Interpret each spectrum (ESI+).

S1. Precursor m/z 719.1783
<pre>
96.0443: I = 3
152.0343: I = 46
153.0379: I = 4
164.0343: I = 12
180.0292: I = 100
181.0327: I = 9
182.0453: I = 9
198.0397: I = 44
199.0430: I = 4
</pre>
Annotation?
Tentative composition C28H35N2O20+. RT = 0.8 min.
Ranked candidates for C14H17NO10 [2M+H]+: TRIBOA-glucoside, O=C1C(OC2OC(CO)C(O)C(O)C2O)Oc2cc(O)ccc2N1O (30%); something else (70%)
Assigned peaks: 152.0343 C7H6NO3+; 164.0343 C8H6NO3+; 180.0292 C8H6NO4+; 182.0453 C8H8NO4+; 198.0397 C8H8NO5+

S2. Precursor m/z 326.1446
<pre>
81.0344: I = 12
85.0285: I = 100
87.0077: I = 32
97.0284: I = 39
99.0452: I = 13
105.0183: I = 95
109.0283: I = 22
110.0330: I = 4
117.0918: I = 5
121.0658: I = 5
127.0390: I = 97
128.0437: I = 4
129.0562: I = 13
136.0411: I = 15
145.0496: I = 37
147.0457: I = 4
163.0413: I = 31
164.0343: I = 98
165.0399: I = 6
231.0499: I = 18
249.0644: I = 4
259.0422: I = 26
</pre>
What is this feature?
Tentative composition C12H24NO9+. RT = 1.1 min.
Assigned peaks: 81.0344 C5H5O+; 85.0285 C4H5O2+; 87.0077 C3H3O3+; 97.0284 C5H5O2+; 105.0183 C3H5O4+; 109.0283 C6H5O2+; 117.0918 C6H13O2+; 127.0390 C6H7O3+; 145.0496 C6H9O4+; 164.0343 C8H6NO3+; 231.0499 C9H11O7+ loss of C3H13NO2

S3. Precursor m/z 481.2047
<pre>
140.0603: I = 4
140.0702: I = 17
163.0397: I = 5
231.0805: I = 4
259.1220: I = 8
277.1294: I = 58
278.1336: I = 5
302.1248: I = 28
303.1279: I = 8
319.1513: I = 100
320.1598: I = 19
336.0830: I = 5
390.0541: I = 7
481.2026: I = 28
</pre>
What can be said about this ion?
Tentative composition C19H33N2O12+. This scan alone may not settle the call. RT = 1.1 min.
Assigned peaks: 140.0702 C7H10NO2+; 163.0397 C9H7O3+; 259.1220 C18H15N2+; 277.1294 C12H21O7+; 302.1248 C13H20NO7+; 319.1513 C13H23N2O7+; 481.2026 C19H33N2O12+ precursor

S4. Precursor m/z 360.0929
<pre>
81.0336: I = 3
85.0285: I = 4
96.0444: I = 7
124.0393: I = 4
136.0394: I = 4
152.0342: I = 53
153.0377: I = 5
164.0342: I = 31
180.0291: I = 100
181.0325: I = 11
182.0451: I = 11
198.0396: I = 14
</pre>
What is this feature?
[M+H]+ of C14H17NO10; a weak lead is TRIBOA-glucoside, O=C1C(OC2OC(CO)C(O)C(O)C2O)Oc2cc(O)ccc2N1O or something close to it. RT = 0.8 min.
Ranked candidates for C14H17NO10 [M+H]+: TRIBOA-glucoside, O=C1C(OC2OC(CO)C(O)C(O)C2O)Oc2cc(O)ccc2N1O (54%); something else (46%)
Assigned peaks: 96.0444 C5H6NO+; 152.0342 C7H6NO3+; 164.0342 C8H6NO3+; 180.0291 C8H6NO4+; 182.0451 C8H8NO4+; 198.0396 C8H8NO5+

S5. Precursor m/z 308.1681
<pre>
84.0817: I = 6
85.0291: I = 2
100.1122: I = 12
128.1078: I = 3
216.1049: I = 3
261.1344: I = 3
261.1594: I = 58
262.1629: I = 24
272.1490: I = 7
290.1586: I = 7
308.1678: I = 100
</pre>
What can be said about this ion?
Mass differences fit H2O to 290.1586. Fragments with one fitting formula: 128.1078 C7H14NO+, 100.1122 C6H14N+. RT = 0.9 min

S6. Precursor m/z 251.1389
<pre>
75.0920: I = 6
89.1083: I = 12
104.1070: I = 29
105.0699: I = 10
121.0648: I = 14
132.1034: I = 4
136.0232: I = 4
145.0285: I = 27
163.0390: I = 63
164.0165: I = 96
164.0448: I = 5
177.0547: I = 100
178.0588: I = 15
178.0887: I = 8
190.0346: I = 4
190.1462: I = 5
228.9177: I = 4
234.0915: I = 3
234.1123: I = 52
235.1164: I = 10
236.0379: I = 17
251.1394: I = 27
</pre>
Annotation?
[M+H]+ of C13H18N2O3; a weak lead is Caffeoyl putrescin, NCCCCNC(=O)C=Cc1ccc(O)c(O)c1 or something close to it. This scan alone may not settle the call. RT = 0.8 min.
Ranked candidates for C13H18N2O3 [M+H]+: Caffeoyl putrescin, NCCCCNC(=O)C=Cc1ccc(O)c(O)c1 (35%); something else (65%)
Assigned peaks: 75.0920 C3H11N2+; 89.1083 C4H13N2+; 104.1070 C5H14NO+; 105.0699 C8H9+; 121.0648 C8H9O+; 163.0390 C9H7O3+ loss of C4H12N2; 177.0547 C10H9O3+ loss of C3H10N2; 234.1123 C13H16NO3+ loss of NH3; 251.1394 C13H19N2O3+ precursor

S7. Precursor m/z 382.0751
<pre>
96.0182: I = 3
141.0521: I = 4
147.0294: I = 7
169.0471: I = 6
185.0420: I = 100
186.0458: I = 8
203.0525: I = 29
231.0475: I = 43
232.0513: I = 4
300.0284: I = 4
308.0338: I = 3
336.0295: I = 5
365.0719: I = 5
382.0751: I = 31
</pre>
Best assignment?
C14H17NNaO10+; most likely C14H17NO10 as [M+Na]+. No structure assigned. Another ion of the same compound would help confirm this. RT = 0.8 min.
Assigned peaks: 147.0294 C5H7O5+; 169.0471 C6H10NaO4+; 185.0420 C6H10NaO5+; 203.0525 C6H12NaO6+; 231.0475 C7H12NaO7+; 382.0751 C14H17NNaO10+ precursor

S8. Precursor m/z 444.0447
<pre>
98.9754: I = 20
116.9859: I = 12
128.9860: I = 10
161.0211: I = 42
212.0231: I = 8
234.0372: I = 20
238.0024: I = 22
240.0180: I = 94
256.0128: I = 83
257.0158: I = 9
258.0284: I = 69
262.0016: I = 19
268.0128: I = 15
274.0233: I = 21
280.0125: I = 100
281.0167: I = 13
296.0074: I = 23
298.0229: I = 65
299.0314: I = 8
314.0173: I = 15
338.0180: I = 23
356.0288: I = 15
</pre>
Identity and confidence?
Likely metal adduct ion. RT = 0.9 min

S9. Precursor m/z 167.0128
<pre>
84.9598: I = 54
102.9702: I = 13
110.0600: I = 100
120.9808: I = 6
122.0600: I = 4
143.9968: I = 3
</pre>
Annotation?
Probably not a sample metabolite as such: calcium adduct ion, CaC5H7N2O2+. This scan alone may not settle the call. RT = 1.1 min

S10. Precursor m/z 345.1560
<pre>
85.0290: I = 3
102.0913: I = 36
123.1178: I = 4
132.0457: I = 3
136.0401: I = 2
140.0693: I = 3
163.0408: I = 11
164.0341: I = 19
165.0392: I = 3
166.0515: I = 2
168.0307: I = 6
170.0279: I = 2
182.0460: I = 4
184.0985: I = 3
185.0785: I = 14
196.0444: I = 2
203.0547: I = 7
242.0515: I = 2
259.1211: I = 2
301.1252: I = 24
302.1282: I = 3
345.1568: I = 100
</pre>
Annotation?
Fragments with one fitting formula: 85.0290 C4H5O2+. RT = 1.0 min

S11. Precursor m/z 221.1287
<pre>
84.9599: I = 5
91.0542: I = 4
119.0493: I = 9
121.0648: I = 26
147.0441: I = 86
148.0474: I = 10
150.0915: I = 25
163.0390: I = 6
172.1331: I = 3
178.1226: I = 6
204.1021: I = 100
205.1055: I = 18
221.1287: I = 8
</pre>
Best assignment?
Tentatively N-(3-aminopropyl)-3-(4-hydroxyphenyl)prop-2-enimidic acid, NCCCNC(=O)C=Cc1ccc(O)cc1 (C12H16N2O2, [M+H]+). RT = 0.9 min.
Ranked candidates for C12H16N2O2 [M+H]+: N-(3-aminopropyl)-3-(4-hydroxyphenyl)prop-2-enimidic acid, NCCCNC(=O)C=Cc1ccc(O)cc1 (68%); something else (32%)
Assigned peaks: 119.0493 C8H7O+; 121.0648 C8H9O+; 147.0441 C9H7O2+ loss of C3H10N2; 150.0915 C9H12NO+ loss of C3H5NO; 178.1226 C11H16NO+ loss of HNCO; 204.1021 C12H14NO2+ loss of NH3; 221.1287 C12H17N2O2+ precursor

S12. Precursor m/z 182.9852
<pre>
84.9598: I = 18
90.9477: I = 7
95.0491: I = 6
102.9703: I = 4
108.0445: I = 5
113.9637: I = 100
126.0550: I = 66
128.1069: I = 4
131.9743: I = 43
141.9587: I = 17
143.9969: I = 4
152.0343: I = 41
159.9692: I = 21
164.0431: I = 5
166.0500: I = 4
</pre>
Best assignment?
Likely inorganic or metal-containing ion. RT = 1.1 min

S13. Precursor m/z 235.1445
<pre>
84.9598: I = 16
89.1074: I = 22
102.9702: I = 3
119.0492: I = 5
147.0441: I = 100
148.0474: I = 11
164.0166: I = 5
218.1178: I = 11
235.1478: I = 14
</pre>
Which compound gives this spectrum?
[M+H]+ of C13H18N2O2, probably Coumaroyl putrescin, NCCCCNC(=O)C=Cc1ccc(O)cc1. RT = 0.8 min.
Ranked candidates for C13H18N2O2 [M+H]+: Coumaroyl putrescin, NCCCCNC(=O)C=Cc1ccc(O)cc1 (76%); something else (24%)
Assigned peaks: 89.1074 C4H13N2+ (piece *NCCCCN); 119.0492 C8H7O+ (piece *C=Cc1ccc(O)cc1); 147.0441 C9H7O2+ coumaroyl acylium; 218.1178 C13H16NO2+ loss of NH3

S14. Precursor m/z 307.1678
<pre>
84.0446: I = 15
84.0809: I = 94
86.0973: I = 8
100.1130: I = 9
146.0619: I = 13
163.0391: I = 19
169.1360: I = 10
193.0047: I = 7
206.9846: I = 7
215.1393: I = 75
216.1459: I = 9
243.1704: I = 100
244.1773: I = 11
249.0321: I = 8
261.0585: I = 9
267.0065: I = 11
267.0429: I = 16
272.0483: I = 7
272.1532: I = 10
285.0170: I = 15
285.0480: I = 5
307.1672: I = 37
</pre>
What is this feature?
Fragments with one fitting formula: 86.0973 C5H12N+, 84.0809 C5H10N+, 84.0446 C4H6NO+. RT = 1.0 min

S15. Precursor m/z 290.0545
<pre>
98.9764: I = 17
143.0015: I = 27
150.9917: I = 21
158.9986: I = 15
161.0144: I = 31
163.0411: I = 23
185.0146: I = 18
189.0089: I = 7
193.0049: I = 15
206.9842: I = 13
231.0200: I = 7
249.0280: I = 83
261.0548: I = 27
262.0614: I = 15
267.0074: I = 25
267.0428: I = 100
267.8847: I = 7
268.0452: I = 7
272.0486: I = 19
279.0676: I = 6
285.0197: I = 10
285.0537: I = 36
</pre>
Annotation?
Probably not a sample metabolite as such: calcium adduct ion, CaC10H15N2O4Na+. RT = 1.0 min

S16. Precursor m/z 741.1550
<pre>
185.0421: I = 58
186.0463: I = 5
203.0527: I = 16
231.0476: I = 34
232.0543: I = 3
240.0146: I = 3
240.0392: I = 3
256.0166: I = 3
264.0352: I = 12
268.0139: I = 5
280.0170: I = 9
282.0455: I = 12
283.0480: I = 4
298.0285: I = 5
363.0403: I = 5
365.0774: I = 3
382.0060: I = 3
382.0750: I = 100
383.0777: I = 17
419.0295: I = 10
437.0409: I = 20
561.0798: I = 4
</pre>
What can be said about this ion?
Tentative composition C28H34N2NaO20+. Another ion of the same compound would help confirm this. RT = 0.8 min.
Assigned peaks: 185.0421 C6H10NaO5+; 203.0527 C6H12NaO6+; 231.0476 C7H12NaO7+; 264.0352 C8H10NO9+; 268.0139 C3H10NO13+; 282.0455 C8H12NO10+

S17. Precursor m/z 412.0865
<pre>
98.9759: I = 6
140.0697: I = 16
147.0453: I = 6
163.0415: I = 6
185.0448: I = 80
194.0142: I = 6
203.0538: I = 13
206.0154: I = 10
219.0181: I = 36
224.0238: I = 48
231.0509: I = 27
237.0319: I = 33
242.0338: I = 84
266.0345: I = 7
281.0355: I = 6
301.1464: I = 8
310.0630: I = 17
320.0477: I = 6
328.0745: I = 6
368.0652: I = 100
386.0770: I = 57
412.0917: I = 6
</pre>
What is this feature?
Ranked ion formulas (unconfirmed): C14H20N3NaO8P+ 0.23. RT = 1.1 min

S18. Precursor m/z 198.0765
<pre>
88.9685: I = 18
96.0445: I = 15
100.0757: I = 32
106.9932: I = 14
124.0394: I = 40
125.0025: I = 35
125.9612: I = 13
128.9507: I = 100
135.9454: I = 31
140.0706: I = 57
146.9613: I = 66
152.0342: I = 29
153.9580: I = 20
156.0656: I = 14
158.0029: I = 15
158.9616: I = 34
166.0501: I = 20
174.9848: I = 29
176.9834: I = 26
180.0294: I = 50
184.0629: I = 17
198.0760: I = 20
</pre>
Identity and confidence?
Tentative composition C9H12NO4+. This scan alone may not settle the call. Much of the strong signal is not assigned to this ion. RT = 1.2 min

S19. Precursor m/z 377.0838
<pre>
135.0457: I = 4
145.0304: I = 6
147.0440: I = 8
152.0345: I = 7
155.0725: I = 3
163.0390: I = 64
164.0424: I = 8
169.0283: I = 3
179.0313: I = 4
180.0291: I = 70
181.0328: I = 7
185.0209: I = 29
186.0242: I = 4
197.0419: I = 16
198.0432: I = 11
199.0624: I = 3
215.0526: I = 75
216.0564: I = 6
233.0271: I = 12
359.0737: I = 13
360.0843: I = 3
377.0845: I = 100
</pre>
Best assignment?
Tentative composition C16H18NaO9+. RT = 1.0 min.
Assigned peaks: 147.0440 C9H7O2+; 163.0390 C9H7O3+; 179.0313 C7H8NaO4+; 185.0209 C9H6NaO3+; 197.0419 C7H10NaO5+; 215.0526 C7H12NaO6+; 233.0271 C6H10NaO8+; 359.0737 C16H16NaO8+ loss of H2O; 377.0845 C16H18NaO9+ precursor

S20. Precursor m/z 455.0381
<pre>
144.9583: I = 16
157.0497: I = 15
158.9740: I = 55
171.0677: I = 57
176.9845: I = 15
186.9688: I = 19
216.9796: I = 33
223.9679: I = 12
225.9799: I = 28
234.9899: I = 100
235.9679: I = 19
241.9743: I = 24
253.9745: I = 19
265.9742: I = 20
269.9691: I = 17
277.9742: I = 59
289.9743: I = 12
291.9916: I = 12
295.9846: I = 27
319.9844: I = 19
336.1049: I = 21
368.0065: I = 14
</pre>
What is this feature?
Likely inorganic or metal-containing ion. RT = 0.9 min

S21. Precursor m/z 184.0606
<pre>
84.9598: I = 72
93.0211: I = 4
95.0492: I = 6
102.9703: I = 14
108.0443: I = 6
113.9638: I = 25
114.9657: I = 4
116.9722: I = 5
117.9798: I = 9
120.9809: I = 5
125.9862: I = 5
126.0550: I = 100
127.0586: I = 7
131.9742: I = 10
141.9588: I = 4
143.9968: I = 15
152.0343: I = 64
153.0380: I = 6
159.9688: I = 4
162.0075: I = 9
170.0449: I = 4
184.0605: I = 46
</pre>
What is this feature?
C8H10NO4+; most likely C8H9NO4 as [M+H]+. No structure assigned. RT = 1.0 min.
Assigned peaks: 95.0492 C6H7O+ loss of C2H3NO3; 108.0443 C6H6NO+ loss of C2H4O3; 126.0550 C6H8NO2+ loss of C2H2O2; 152.0343 C7H6NO3+ loss of CH4O; 184.0605 C8H10NO4+ precursor

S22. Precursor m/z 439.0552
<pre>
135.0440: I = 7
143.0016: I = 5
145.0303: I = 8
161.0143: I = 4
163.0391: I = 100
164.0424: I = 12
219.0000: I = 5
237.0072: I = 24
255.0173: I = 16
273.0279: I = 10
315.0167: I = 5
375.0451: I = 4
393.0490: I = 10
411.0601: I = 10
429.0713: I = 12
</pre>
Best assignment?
Probably not a sample metabolite as such: calcium adduct ion, CaC17H19O11+. RT = 1.0 min

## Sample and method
Organism or sample type: Zea mays with Bacillus subtilis
Instrument: Q-Exactive
Preparation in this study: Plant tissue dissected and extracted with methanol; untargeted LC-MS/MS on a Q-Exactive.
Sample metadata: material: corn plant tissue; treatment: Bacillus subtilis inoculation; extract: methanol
Data set: Corn-Bacillus Interaction V
